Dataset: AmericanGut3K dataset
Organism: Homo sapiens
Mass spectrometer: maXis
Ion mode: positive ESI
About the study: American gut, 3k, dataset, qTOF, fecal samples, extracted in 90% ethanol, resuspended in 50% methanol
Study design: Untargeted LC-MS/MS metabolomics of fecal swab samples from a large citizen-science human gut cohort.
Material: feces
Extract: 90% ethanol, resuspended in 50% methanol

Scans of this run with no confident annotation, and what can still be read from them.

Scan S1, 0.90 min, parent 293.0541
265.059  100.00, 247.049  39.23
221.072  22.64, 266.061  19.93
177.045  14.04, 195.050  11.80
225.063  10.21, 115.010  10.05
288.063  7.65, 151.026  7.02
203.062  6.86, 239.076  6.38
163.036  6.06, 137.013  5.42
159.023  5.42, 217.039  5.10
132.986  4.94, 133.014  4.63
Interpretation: Reads as metal adduct ion. Confidence 0.55.

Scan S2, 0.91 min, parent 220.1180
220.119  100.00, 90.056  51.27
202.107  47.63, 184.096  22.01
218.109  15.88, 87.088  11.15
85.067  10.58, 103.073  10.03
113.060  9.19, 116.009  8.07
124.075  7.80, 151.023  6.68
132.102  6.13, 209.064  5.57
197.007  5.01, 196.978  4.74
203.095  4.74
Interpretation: The ion is C9H18NO5+. This scan alone may not settle the call.

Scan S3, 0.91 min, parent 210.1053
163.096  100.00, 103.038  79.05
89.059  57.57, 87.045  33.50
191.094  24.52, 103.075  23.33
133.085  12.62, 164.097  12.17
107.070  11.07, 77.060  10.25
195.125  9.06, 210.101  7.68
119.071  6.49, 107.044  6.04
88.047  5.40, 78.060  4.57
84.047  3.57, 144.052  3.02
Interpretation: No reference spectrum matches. No confident formula.

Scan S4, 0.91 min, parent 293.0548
265.059  100.00 (C15H9N2O3+ (CO lost)), 247.048  21.81
177.042  20.35, 133.017  16.30
195.055  16.17 (C12H7N2O+ (C4H2O3 lost)), 266.065  14.22
221.072  9.44, 151.027  9.07
248.050  7.84, 181.040  6.86
214.916  5.51, 115.005  4.90
116.009  4.90, 243.987  4.78
99.987  4.53, 275.280  4.04
248.026  3.80, 293.057  3.80 (C16H9N2O4+ precursor)
Interpretation: Best ion formula, uncertain: C16H9N2O4+. This scan alone may not settle the call. Confidence 0.77.

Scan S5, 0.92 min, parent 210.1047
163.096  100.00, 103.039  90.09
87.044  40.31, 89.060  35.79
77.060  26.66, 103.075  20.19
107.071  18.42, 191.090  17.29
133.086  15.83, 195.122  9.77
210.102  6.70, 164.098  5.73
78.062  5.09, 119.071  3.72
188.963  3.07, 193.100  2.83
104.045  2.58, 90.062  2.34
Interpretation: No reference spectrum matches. No confident formula.

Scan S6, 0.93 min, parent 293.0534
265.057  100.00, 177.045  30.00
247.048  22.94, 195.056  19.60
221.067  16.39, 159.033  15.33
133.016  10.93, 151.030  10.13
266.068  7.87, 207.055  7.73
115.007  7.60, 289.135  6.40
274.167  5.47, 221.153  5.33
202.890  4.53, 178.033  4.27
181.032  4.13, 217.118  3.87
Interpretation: Reads as metal adduct ion. Confidence 0.55.

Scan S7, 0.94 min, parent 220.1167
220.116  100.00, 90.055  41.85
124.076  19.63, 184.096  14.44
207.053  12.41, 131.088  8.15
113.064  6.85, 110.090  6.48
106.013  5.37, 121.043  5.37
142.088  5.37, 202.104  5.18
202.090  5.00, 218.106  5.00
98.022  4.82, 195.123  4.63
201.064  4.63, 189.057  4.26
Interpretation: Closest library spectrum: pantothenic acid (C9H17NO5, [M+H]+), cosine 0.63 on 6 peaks; too weak to name it. Candidate ion formulas, none certain: C9H18NO5+, score 0.57. Top candidate: [M+H]+ of C9H17NO5. If C9H18NO5+: fragment formulas: 184.096 C9H14NO3+, 124.076 C7H10NO+, 106.013 C2H4NO4+, 90.055 C3H8NO2+. Mass differences fit 2 H2O to 184.096.

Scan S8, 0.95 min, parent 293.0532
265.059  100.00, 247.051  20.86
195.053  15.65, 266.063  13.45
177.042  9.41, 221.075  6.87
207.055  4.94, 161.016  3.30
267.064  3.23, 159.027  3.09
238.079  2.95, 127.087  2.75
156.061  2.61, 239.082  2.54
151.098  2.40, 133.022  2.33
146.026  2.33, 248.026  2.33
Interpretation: Reads as metal adduct ion. Confidence 0.55.

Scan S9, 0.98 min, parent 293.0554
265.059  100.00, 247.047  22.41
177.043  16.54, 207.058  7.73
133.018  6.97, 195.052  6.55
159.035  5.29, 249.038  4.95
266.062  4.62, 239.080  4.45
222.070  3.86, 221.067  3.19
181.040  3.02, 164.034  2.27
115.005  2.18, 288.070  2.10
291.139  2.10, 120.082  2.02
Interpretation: Reads as metal adduct ion. Confidence 0.55.

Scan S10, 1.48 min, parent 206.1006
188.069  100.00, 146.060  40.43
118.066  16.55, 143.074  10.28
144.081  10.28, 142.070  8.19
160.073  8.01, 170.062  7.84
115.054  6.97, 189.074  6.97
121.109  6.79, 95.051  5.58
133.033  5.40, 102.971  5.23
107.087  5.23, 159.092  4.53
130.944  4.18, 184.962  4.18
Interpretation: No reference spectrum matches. No confident formula. Small ions: 144.081 C10H10N+, 115.054 C9H7+.

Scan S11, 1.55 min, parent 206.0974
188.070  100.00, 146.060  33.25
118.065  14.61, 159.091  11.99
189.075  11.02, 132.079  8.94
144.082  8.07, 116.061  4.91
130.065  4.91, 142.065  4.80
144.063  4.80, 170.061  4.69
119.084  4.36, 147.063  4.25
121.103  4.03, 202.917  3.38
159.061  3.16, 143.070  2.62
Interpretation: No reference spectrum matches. No confident formula.

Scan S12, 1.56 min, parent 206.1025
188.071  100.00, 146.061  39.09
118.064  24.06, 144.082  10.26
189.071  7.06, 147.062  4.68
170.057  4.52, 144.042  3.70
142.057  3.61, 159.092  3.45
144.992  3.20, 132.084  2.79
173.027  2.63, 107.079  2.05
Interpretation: Best ion formula, uncertain: C8H16NO5+. This ion alone may not settle the call. Some main peaks are unassigned, so the spectrum may be mixed.

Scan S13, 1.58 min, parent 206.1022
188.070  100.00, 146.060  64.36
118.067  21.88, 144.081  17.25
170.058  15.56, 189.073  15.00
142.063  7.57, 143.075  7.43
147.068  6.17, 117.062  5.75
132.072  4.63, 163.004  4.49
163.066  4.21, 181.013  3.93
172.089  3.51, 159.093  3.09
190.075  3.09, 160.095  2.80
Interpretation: Best ion formula, uncertain: C8H16NO5+. This ion alone may not settle the call.

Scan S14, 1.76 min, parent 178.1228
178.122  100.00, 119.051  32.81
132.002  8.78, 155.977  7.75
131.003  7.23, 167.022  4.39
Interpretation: Best ion formula, uncertain: C11H16NO+.

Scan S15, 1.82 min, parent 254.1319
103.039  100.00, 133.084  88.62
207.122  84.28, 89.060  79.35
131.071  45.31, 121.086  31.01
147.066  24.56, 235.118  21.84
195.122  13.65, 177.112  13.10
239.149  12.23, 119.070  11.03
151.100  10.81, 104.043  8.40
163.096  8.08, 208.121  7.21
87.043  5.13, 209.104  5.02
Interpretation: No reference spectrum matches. No confident formula. Small ions: 87.043 C4H7O2+.

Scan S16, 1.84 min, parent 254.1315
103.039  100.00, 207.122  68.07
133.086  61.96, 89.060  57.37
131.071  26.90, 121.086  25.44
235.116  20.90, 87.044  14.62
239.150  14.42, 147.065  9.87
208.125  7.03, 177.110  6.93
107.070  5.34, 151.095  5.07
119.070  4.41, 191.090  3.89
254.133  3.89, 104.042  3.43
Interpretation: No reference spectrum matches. No confident formula.

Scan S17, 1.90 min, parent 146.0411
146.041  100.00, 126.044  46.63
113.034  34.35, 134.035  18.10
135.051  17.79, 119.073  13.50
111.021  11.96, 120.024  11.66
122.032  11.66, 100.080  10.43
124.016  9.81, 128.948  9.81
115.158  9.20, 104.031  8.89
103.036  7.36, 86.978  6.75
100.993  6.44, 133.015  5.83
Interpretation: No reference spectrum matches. No confident formula. Mass differences fit C2H2O to 104.031, HNCO to 103.036.

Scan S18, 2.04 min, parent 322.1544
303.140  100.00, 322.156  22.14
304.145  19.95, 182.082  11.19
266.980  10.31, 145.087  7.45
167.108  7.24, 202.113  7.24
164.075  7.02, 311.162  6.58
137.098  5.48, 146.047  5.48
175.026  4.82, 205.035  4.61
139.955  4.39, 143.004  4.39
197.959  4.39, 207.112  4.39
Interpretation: Best ion formula, uncertain: C19H20N3O2+. This scan alone may not settle the call.

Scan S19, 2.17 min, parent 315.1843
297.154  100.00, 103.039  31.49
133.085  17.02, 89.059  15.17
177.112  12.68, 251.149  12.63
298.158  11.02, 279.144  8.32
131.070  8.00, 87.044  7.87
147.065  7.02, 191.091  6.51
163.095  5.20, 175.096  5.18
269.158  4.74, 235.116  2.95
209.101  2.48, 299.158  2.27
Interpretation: Probably not a sample metabolite as such: magnesium adduct ion, MgC15H31O3S+. Confidence 0.50.

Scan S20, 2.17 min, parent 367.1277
321.123  100.00 (C19H17N2O3+ (CH2O2 lost)), 277.095  22.30 (C17H13N2O2+ (C3H6O3 lost))
207.049  20.51, 251.078  16.92 (C12H13NO5+•)
365.175  10.63, 233.072  9.73 (C15H9N2O+ (C5H10O4 lost))
145.015  9.13, 322.122  8.69
225.069  7.04, 171.037  6.88
189.050  6.74 (C6H9N2O5+ (C14H10 lost)), 336.124  6.14
109.066  5.84, 253.897  5.54
295.104  5.54, 135.113  5.39
120.078  4.94, 285.034  4.94
Interpretation: C20H19N2O5+; most likely C20H18N2O5 as [M+H]+. No structure assigned. This scan alone may not settle the call. Confidence 0.76.

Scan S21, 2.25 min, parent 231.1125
158.096  100.00 (C11H12N+ (C2H3NO2 lost)), 231.112  52.64 (C13H15N2O2+ precursor)
214.088  34.62, 168.082  21.90
188.070  19.73 (C11H10NO2+ (C2H5N lost)), 154.067  18.16
159.098  13.98, 156.082  10.25
169.081  8.85, 215.083  8.70
130.063  8.23, 102.057  7.30
143.078  7.30, 157.083  7.30
196.081  5.90, 202.210  5.75
194.061  5.44, 117.065  5.12 (C4H9N2O2+ (C9H6 lost))
Interpretation: [M+H]+ of C13H14N2O2, probably Tetrahydroharman-3-carboxylic acid, CC1NC(C(=O)O)Cc2c1[nH]c1ccccc21. Likely class: Harmala alkaloids. This scan alone may not settle the call. Confidence 0.77.
Structure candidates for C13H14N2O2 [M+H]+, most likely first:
  Tetrahydroharman-3-carboxylic acid, CC1NC(C(=O)O)Cc2c1[nH]c1ccccc21, p=0.77
  not listed, p=0.23

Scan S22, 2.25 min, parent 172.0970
126.092  100.00 (C7H12NO+ (CH2O2 lost)), 172.097  99.41 (C8H14NO3+ precursor)
150.011  25.22, 84.961  22.19
122.017  9.12, 148.977  7.90
155.048  7.90, 83.048  7.29
125.968  6.69, 161.991  6.69
127.096  6.08, 130.008  5.47
Interpretation: [M+H]+ of C8H13NO3; best candidate, uncertain: Levetiracetam acid, CCC(C(=O)O)N1CCCC1=O. Likely class: Carboxylic acids and derivatives. This scan alone may not settle the call. Confidence 0.53.
Structure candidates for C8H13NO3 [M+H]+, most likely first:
  Levetiracetam acid, CCC(C(=O)O)N1CCCC1=O, p=0.53
  2-hexenoylglycine, CCCC=CC(=O)C(N)C(=O)O, p=0.03
  not listed, p=0.44

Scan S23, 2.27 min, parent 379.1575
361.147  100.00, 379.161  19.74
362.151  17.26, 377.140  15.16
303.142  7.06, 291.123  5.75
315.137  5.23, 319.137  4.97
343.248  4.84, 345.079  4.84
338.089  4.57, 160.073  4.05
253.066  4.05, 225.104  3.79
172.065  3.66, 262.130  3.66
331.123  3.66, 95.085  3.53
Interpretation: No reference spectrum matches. Candidate ion formulas, none certain: C21H20FN4O2+, score 0.46. Mass differences fit H2O to 361.147.

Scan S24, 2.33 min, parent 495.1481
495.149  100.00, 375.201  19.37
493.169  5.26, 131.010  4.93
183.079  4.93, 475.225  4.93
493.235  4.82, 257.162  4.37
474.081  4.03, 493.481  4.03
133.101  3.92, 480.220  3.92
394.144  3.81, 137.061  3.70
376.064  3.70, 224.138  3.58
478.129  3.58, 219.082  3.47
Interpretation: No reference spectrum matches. No confident formula.

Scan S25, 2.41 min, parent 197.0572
197.057  100.00 (C11H10NaO2+ precursor), 168.054  40.80 (C10H9NaO+•)
146.041  11.01, 155.046  10.19 (C9H8NaO+ (C2H2O lost))
139.051  7.76, 126.044  5.24
159.049  3.06, 133.034  3.03
98.017  2.81, 117.043  2.67
113.037  2.60, 177.049  2.21
133.016  2.07, 178.054  2.03
148.055  1.89, 163.029  1.67
195.051  1.64, 189.047  1.43
Interpretation: Best ion formula, uncertain: C11H10NaO2+. This ion alone may not settle the call. Confidence 0.76.
